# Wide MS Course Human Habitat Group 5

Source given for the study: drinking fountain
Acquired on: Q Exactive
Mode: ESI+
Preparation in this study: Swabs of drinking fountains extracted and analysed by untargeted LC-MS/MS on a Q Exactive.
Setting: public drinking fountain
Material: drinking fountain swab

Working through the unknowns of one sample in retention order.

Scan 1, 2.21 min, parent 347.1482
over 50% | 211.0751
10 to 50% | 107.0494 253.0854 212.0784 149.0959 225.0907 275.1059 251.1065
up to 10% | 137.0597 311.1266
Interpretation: Assigned ions: 253.0854 C16H13O3+, 225.0907 C15H13O2+, 211.0751 C14H11O2+, 107.0494 C7H7O+. Tentatively Oc1ccc2cc1-c1cc(ccc1O)CC(O)C(O)CC(O)C(O)C2 or a related isomer (C19H22O6, [M+H]+).
Possible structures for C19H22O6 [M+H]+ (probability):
- Oc1ccc2cc1-c1cc(ccc1O)CC(O)C(O)CC(O)C(O)C2: 35%
- Oc1ccc2cc1-c1cc(ccc1O)CC(O)C(O)C(O)CC(O)C2: 10%
- not listed: 55%

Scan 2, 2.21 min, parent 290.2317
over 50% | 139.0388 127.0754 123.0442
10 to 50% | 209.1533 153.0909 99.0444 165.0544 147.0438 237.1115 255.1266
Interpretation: Tentative composition C15H32NO4+. A better scan would help confirm this.

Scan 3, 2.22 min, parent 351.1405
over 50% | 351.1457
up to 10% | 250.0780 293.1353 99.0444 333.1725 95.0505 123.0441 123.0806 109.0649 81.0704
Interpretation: By mass alone: 123.0441 C7H7O2+, 109.0649 C7H9O+, 99.0444 C5H7O2+, 81.0704 C6H9+. No formula scored well. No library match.

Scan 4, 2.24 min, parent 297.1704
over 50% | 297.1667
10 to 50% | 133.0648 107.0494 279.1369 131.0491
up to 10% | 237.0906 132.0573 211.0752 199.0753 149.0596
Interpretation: By mass alone: 107.0494 C7H7O+. Ranked ion formulas (unconfirmed): C17H21N4O+ (66% of fragment height). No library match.

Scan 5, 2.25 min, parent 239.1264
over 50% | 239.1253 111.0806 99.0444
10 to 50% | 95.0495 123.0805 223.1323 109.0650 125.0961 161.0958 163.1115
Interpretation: By mass alone: 111.0806 C7H11O+, 109.0650 C7H9O+, 99.0444 C5H7O2+, 95.0495 C6H7O+. No formula scored well. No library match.

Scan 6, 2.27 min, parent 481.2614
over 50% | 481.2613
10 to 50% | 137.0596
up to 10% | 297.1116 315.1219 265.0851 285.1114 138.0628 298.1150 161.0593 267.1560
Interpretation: [M+Na]+ of C20H42O11, probably decaethylene glycol, OCCOCCOCCOCCOCCOCCOCCOCCOCCOCCO. Likely class: Organooxygen compounds. Another ion of the same compound would help confirm this.

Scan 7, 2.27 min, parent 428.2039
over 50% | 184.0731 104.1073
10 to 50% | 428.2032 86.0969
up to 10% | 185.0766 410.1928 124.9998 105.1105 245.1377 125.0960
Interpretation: Fragments: 184.0731 C5H15NO4P+, 104.1073 C5H14NO+. Likely the lipid LPC 9:1;O2 (C17H34NO9P, [M+H]+).

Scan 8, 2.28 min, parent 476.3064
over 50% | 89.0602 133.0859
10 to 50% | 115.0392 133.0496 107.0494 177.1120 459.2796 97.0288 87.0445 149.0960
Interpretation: Losses from the precursor: NH3 to 459.2796. [M+NH4]+ of C20H42O11, probably decaethylene glycol, OCCOCCOCCOCCOCCOCCOCCOCCOCCOCCO. Likely class: Organooxygen compounds.
Possible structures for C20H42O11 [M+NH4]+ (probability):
- decaethylene glycol, OCCOCCOCCOCCOCCOCCOCCOCCOCCOCCO: 84%
- not listed: 16%

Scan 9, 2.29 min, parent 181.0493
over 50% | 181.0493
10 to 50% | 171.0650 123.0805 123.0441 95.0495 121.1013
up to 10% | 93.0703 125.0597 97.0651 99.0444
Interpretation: Losses from the precursor: C3H2O3 to 95.0495. The ion is C9H9O4+.

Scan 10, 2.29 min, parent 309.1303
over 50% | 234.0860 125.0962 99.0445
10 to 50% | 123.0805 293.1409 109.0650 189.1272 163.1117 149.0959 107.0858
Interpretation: By mass alone: 163.1117 C11H15O+, 109.0650 C7H9O+, 107.0858 C8H11+, 99.0445 C5H7O2+. Ranked ion formulas (unconfirmed): C14H20F3O4+ (90% of fragment height); C14H22NaO6+ (90% of fragment height). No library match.

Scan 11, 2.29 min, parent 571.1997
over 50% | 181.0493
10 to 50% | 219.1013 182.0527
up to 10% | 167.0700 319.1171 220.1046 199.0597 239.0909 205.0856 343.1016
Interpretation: Fragments: 219.1013 C13H15O3+, 181.0493 C9H9O4+, 167.0700 C9H11O3+. Ion C26H35O14+, likely [M+H]+ of C26H34O14; structure open.

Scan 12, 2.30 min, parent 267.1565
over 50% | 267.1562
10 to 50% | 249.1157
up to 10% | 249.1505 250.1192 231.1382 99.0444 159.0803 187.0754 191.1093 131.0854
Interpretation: Tentative composition C13H24NaO4+. This spectrum alone may not be enough to confirm it.

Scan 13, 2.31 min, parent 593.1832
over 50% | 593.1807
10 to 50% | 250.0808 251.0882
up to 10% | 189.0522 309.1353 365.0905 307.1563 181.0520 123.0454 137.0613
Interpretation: The ion is C26H34NaO14+. A better scan would help confirm this.

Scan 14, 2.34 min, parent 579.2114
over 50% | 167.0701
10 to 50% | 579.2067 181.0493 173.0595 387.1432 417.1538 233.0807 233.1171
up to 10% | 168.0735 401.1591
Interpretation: Ranked ion formulas (unconfirmed): C34H31N2O7+ (94% of fragment height). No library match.

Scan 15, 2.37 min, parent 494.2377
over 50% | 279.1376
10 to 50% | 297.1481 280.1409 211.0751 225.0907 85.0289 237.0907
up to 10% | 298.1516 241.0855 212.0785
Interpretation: Fragment formulas: 297.1481 C19H21O3+, 211.0751 C14H11O2+. Ion C25H36NO9+, likely [M+NH4]+ of C25H32O9; structure open.

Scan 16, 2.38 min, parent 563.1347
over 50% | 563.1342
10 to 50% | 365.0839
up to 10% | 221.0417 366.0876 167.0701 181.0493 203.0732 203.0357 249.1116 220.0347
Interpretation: Fragment formulas: 365.0839 C15H18NaO9+, 221.0417 C9H10NaO5+, 181.0493 C9H9O4+, 167.0701 C9H11O3+. Tentatively COc1cc(C(=O)OCC2OC(Oc3c(OC)cc(C(=O)O)cc3OC)C(O)C(O)C2O)cc(OC)c1O or a related isomer (C24H28O14, [M+Na]+).
Possible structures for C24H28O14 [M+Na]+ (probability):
- COc1cc(C(=O)OCC2OC(Oc3c(OC)cc(C(=O)O)cc3OC)C(O)C(O)C2O)cc(OC)c1O: 38%
- COc1cc(C(=O)OCC2OC(OC(=O)c3cc(OC)c(O)c(OC)c3)C(O)C(O)C2O)cc(OC)c1O: 21%
- not listed: 41%

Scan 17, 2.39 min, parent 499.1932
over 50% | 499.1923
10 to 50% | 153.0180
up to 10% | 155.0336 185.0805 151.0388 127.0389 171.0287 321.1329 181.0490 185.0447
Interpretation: Ion C25H32NaO9+, likely [M+Na]+ of C25H32O9; structure open. A better scan would help confirm this.

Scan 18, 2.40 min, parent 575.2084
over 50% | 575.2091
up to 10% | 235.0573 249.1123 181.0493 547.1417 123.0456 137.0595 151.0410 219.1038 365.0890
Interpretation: Ion C27H36NaO12+, likely [M+Na]+ of C27H36O12; structure open. A better scan would help confirm this.
Possible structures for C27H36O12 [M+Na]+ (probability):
- Lyoniside, COc1cc(C2c3c(cc(OC)c(O)c3OC)CC(CO)C2COC2OCC(O)C(O)C2O)cc(OC)c1O: 8%
- COc1cc(C2c3c(cc(OC)c(O)c3OC)CC(CO)C2COC2OC(CO)C(O)C(O)C2O)ccc1O: 3%
- not listed: 89%

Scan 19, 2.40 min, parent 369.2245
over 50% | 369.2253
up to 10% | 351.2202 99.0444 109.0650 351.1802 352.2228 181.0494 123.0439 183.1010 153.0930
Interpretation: Tentative composition C18H34NaO6+. A better scan would help confirm this.

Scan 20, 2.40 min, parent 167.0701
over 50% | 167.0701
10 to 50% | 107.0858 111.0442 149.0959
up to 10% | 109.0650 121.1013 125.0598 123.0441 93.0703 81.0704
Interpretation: Losses from the precursor: C2H2O to 125.0598, C2H2O3 to 93.0703, C3H2O3 to 81.0704. Fragment formulas: 125.0598 C7H9O2+, 111.0442 C6H7O2+, 109.0650 C7H9O+. Ion C9H11O3+, likely [M+H]+ of C9H10O3; structure open.

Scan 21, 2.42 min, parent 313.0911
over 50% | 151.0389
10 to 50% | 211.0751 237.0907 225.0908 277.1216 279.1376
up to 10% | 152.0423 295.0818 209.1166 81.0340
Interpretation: Losses from the precursor: C6H10O5 to 151.0389. Assigned ions: 295.0818 C14H15O7+, 151.0389 C8H7O3+. Tentative composition C14H17O8+.

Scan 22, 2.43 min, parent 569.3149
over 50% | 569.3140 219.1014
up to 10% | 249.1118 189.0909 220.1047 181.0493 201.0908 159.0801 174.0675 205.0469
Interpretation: [M+Na]+ of C24H50O13; best candidate, uncertain: dodecaethylene glycol, OCCOCCOCCOCCOCCOCCOCCOCCOCCOCCOCCOCCO. Another ion of the same compound would help confirm this.

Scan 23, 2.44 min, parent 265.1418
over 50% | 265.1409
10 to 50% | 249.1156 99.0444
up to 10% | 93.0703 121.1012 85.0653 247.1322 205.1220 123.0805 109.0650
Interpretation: Losses from the precursor: H2O to 247.1322, C2H4O2 to 205.1220. Tentative composition C13H22NaO4+. Another ion of the same compound would help confirm this.

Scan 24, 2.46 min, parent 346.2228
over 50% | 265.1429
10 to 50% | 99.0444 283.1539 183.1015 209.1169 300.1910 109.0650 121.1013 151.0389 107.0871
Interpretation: Tentative composition C17H32NO6+. This spectrum alone may not be enough to confirm it.

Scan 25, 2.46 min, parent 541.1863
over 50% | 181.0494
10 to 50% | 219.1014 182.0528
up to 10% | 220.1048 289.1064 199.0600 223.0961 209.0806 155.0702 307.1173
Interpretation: Ranked ion formulas (unconfirmed): C20H33N2O15+ (93% of fragment height). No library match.

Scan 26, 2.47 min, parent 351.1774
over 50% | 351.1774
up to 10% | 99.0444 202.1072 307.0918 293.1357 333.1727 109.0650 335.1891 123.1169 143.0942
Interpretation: By mass alone: 123.1169 C9H15+, 109.0650 C7H9O+, 99.0444 C5H7O2+. No formula scored well. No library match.

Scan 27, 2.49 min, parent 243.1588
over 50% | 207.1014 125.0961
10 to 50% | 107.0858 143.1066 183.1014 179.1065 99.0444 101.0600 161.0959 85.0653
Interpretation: Main product ions: 183.1014 C10H15O3+, 179.1065 C11H15O2+, 143.1066 C8H15O2+, 107.0858 C8H11+. Ion C13H23O4+, likely [M+H]+ of C13H22O4; structure open.

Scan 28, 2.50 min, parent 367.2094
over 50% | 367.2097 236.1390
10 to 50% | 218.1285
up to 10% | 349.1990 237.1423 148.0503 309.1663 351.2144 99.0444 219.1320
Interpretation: Losses from the precursor: H2O to 349.1990. Fragments: 349.1990 C18H30NaO5+, 309.1663 C15H26NaO5+. Tentatively delta14-9-PhytoF, CCC(O)C=CC(O)C1CC(O)C(CCCCCCCC(=O)O)O1 or a related isomer (C18H32O6, [M+Na]+).
Possible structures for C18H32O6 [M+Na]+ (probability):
- delta14-9-PhytoF, CCC(O)C=CC(O)C1CC(O)C(CCCCCCCC(=O)O)O1: 14%
- delta10-13-PhytoF, CCC1OC(C(O)C=CC(O)CCCCCCCC(=O)O)CC1O: 6%
- delta14-10-PhytoF, CCC(O)C=CC1OC(C(O)CCCCCCCC(=O)O)CC1O: 6%
- FA 18:2+4O, CCC(O)C1CC(O)C(C=CC(O)CCCCCCCC(=O)O)O1: 6%
- CCC(O)C1CC(O)C(CC=CCC(O)CCCCCC(=O)O)O1: 5%
- not listed: 63%

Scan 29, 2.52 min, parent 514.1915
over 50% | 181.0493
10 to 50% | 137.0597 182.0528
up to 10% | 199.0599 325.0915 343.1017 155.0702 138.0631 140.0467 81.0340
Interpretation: Fragment formulas: 199.0599 C9H11O5+, 181.0493 C9H9O4+, 137.0597 C8H9O2+. Tentatively COc1cc(CO)ccc1OC1OC(COC(=O)c2cc(OC)c(O)c(OC)c2)C(O)C(O)C1O or a related isomer (C23H28O12, [M+NH4]+). Likely class: Tannins.
Possible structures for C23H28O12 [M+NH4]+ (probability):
- COc1cc(CO)ccc1OC1OC(COC(=O)c2cc(OC)c(O)c(OC)c2)C(O)C(O)C1O: 58%
- not listed: 42%

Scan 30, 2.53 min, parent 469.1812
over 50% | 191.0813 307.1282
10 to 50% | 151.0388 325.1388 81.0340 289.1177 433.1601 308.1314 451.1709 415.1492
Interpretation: Losses from the precursor: H2O to 451.1709, 2 H2O to 433.1601, C6H10O5 to 307.1282, C6H12O6 to 289.1177. By mass alone: 81.0340 C5H5O+. Ranked ion formulas (unconfirmed): C22H33N2O5S2+ (100% of fragment height). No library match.
